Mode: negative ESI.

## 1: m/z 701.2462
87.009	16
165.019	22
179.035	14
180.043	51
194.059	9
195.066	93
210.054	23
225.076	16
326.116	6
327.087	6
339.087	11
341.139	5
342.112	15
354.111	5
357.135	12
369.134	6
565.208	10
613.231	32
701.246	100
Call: Ion C35H41O15-, likely [M+HCOO]- of C34H40O13; structure open. Estimated probability 0.85. Collision energy 27.5.
Peak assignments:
701.246 precursor
613.231 C32H37O12-
565.208 C31H33O10-
369.134 C21H21O6-
357.135 C20H21O6-
342.112 C19H18O6-•
341.139 C20H21O5-
339.087 C19H15O6-
327.087 C18H15O6-
225.076 C11H13O5-
210.054 C10H10O5-•
195.066 C10H11O4-
194.059 C10H10O4-•
180.043 C9H8O4-•
179.035 C9H7O4-
165.019 C8H5O4-
87.009 C3H3O3-

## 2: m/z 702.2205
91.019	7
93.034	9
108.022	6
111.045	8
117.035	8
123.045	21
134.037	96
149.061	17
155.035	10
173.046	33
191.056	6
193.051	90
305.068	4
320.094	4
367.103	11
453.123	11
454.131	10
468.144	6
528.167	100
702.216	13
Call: Fragments with one fitting formula: 123.045 C7H7O2-, 111.045 C6H7O2-. Ranked ion formulas (unconfirmed): C37H36NO13-, score 0.29. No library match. Collision energy 27.5.

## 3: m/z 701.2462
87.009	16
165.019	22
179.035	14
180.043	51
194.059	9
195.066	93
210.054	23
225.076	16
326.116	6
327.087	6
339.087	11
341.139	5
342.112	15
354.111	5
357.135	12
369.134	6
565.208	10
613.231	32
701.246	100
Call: Ion C35H41O15-, likely [M+HCOO]- of C34H40O13; structure open. Estimated probability 0.85. Collision energy 27.5.
Peak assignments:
701.246 precursor
613.231 C32H37O12-
565.208 C31H33O10-
369.134 C21H21O6-
357.135 C20H21O6-
342.112 C19H18O6-•
341.139 C20H21O5-
339.087 C19H15O6-
327.087 C18H15O6-
225.076 C11H13O5-
210.054 C10H10O5-•
195.066 C10H11O4-
194.059 C10H10O4-•
180.043 C9H8O4-•
179.035 C9H7O4-
165.019 C8H5O4-
87.009 C3H3O3-

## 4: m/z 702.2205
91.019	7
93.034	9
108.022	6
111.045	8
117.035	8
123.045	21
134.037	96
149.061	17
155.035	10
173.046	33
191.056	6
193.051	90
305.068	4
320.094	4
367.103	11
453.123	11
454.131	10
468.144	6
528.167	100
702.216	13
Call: Fragments with one fitting formula: 123.045 C7H7O2-, 111.045 C6H7O2-. Ranked ion formulas (unconfirmed): C37H36NO13-, score 0.29. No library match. Collision energy 27.5.

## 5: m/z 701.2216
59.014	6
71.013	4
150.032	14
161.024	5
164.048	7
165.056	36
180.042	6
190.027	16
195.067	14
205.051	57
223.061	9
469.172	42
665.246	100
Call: Ion formula probably C32H42ClO15-. Estimated probability 0.66. Collision energy 27.5.
Peak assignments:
665.246 C32H41O15-
469.172 C22H29O11-
223.061 C11H11O5-
205.051 C11H9O4-
195.067 C10H11O4-
190.027 C10H6O4-•
165.056 C9H9O3-
161.024 C9H5O3-
150.032 C8H6O3-•
71.013 C3H3O2-
59.014 C2H3O2-

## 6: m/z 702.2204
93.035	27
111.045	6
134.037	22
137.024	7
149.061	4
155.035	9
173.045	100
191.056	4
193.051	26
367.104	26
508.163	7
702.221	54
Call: Fragments with one fitting formula: 155.035 C7H7O4-, 111.045 C6H7O2-, 93.035 C6H5O-. Often a marker: 93.035 (phenolate); isomers are possible. Ranked ion formulas (unconfirmed): C37H36NO13-, score 0.36. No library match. Collision energy 27.5.

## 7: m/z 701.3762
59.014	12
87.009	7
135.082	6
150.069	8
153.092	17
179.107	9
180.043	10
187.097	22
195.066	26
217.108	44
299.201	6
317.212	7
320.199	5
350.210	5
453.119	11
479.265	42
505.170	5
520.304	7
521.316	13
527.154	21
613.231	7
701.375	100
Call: Fragments with one fitting formula: 135.082 C9H11O-, 87.009 C3H3O3-, 59.014 C2H3O2-. Ranked ion formulas (unconfirmed): C36H53N4O10-, score 0.20. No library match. Collision energy 27.5.

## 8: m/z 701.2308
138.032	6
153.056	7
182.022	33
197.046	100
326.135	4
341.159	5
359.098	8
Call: Ion formula probably C31H41O18-. Likely class: Tannins. Estimated probability 0.81. Collision energy 27.5.
Peak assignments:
359.098 C15H19O10-
197.046 C9H9O5-
182.022 C8H6O5-•
153.056 C8H9O3-

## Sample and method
Source given for the study: Coptis chinensis
Instrument: Q Exactive
Data set: Reference metabolome of Coptis chinensis, several tissues, redundant spectra removed
